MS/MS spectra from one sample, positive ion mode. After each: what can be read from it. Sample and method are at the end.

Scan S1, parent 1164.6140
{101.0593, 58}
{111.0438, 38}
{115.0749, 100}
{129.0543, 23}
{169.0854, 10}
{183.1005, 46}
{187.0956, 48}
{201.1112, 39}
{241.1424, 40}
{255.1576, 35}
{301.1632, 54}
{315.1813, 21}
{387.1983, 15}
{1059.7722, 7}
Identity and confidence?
Tentative composition C56H94NO24+. (p = 0.56). Retention time: 859 s.
Peak formulas, by exact mass: 101.0593 C5H9O2+ | 111.0438 C6H7O2+ | 115.0749 C6H11O2+ | 129.0543 C6H9O3+ | 169.0854 C9H13O3+ | 183.1005 C10H15O3+ | 187.0956 C9H15O4+ | 201.1112 C10H17O4+ | 241.1424 C13H21O4+ | 255.1576 C14H23O4+ | 301.1632 C15H25O6+ | 315.1813 C19H25NO3+• | 387.1983 C29H25N+•

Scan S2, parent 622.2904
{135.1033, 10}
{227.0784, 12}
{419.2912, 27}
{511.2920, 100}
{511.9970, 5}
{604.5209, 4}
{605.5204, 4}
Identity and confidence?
Ion formula C36H45ClNO6+; adduct and structure open. A better scan would help confirm this. (p = 0.94). Retention time: 861 s.
Peak formulas, by exact mass: 227.0784 C10H13NO5+• | 511.2920 C30H41NO6+•

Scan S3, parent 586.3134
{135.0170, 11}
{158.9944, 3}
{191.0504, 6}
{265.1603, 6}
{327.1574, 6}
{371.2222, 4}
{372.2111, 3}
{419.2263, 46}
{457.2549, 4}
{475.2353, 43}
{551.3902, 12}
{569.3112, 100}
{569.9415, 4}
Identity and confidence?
Ion formula C36H44NO6+; adduct and structure open. Class: Benzene and substituted derivatives. A better scan would help confirm this. (p = 0.96). Retention time: 862 s.
Peak formulas, by exact mass: 327.1574 C20H23O4+ | 371.2222 C23H31O4+ | 475.2353 C29H33NO5+• | 569.3112 C36H43NO5+•

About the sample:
Organism: Homo sapiens
Mass spectrometer: LTQ Orbitrap Velos
Preparation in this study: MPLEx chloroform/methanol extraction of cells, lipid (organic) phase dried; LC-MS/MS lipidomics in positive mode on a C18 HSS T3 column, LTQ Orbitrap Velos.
Time: 0 h
Material: primary lung fibroblasts
Method: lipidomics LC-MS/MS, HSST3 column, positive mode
Treatment: icMERS-CoV infection
Dataset: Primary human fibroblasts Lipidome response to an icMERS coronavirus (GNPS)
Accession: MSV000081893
